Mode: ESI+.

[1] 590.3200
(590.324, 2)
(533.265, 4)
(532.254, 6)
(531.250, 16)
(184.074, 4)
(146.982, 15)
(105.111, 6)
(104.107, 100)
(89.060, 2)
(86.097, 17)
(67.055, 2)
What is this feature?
Tentatively the lipid LPC 22:6 (C30H50NO7P, [M+Na]+). Confidence 0.69. Retention 5.1 min.
Fragment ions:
m/z 86.097 C5H12N+
m/z 104.107 C5H14NO+
m/z 146.982 C2H5NaO4P+
m/z 531.250 C27H41NaO7P+ (loss of C3H9N)
m/z 533.265 C27H43NaO7P+ (loss of C3H7N)
m/z 590.324 C30H50NNaO7P+ precursor

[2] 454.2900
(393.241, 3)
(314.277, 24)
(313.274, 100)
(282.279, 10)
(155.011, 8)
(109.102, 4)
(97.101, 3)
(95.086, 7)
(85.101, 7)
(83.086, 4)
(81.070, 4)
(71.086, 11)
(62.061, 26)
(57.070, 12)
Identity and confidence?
Small ions: 95.086 C7H11+, 85.101 C6H13+, 71.086 C5H11+, 62.061 C2H8NO+, 57.070 C4H9+. Ranked ion formulas (unconfirmed): C23H40N3O6+, score 0.17. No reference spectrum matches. Retention 5.1 min.

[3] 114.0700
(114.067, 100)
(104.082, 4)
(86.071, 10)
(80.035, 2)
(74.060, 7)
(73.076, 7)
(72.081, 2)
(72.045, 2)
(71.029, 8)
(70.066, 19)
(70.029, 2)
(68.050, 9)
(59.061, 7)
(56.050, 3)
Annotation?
Formula: undetermined. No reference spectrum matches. Retention 5.2 min.

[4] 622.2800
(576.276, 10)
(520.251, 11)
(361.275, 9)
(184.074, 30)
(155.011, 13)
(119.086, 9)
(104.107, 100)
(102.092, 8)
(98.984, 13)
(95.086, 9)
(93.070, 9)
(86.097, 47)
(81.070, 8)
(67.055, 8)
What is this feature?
Small ions: 119.086 C9H11+, 104.107 C5H14NO+, 102.092 C5H12NO+, 95.086 C7H11+, 93.070 C7H9+, 86.097 C5H12N+, 81.070 C6H9+, 67.055 C5H7+. Commonly read as 104.107 (choline), though other structures fit. Formula: undetermined. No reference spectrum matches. Retention 5.2 min.

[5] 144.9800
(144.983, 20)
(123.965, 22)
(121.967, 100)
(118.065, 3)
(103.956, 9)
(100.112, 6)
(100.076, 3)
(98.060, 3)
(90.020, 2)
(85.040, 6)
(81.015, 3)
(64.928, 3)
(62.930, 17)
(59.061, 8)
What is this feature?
Formula: undetermined. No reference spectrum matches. Retention 5.3 min.

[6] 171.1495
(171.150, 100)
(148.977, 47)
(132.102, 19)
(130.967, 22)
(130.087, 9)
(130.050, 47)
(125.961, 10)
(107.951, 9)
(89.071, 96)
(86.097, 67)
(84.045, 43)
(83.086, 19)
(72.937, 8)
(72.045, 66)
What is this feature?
Ion C9H19N2O+, likely [M+H]+ of C9H18N2O; structure open. This scan alone may not settle the call. Confidence 0.83. Retention 5.3 min.
Chance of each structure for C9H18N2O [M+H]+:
41% 3-Cyclohexyl-1,1-dimethylurea, CN(C)C(=O)NC1CCCCC1
59% something else
Fragment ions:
m/z 72.045 C3H6NO+ (loss of C6H13N)
m/z 83.086 C6H11+ (loss of C3H8N2O)
m/z 84.045 C4H6NO+ (loss of C5H13N)
m/z 86.097 C5H12N+ (loss of C4H7NO)
m/z 89.071 C3H9N2O+ (loss of C6H10)
m/z 171.150 C9H19N2O+ precursor

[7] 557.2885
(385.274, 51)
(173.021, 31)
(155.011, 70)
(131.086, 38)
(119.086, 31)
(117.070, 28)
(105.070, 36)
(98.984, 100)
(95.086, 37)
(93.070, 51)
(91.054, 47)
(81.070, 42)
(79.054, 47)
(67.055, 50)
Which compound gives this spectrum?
Tentatively the lipid LPG 22:6 (C28H45O9P, [M+H]+). Confidence 0.63. Retention 5.3 min.
Fragment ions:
m/z 67.055 C5H7+
m/z 79.054 C6H7+
m/z 81.070 C6H9+
m/z 91.054 C7H7+
m/z 93.070 C7H9+
m/z 95.086 C7H11+
m/z 98.984 H4O4P+
m/z 105.070 C8H9+
m/z 117.070 C9H9+
m/z 119.086 C9H11+
m/z 131.086 C10H11+
m/z 155.011 C3H8O5P+
m/z 173.021 C3H10O6P+
m/z 385.274 C25H37O3+

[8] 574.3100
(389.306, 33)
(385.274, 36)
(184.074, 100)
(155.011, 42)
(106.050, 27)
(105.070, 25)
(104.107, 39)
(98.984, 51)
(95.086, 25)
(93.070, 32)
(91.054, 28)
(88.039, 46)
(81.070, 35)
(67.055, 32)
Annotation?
Best ion formula, uncertain: C26H50NNaO9P+. The call may need more than this one scan. Confidence 0.51. Retention 5.3 min.
Fragment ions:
m/z 67.055 C5H7+
m/z 81.070 C6H9+
m/z 88.039 C3H6NO2+
m/z 91.054 C7H7+
m/z 93.070 C7H9+
m/z 95.086 C7H11+
m/z 104.107 C5H14NO+
m/z 105.070 C8H9+
m/z 106.050 C3H8NO3+
m/z 385.274 C25H37O3+
m/z 389.306 C25H41O3+

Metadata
Sample origin: Mus musculus
Acquired on: Q Exactive
Study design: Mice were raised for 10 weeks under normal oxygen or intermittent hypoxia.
Material: pulmonary artery
Project: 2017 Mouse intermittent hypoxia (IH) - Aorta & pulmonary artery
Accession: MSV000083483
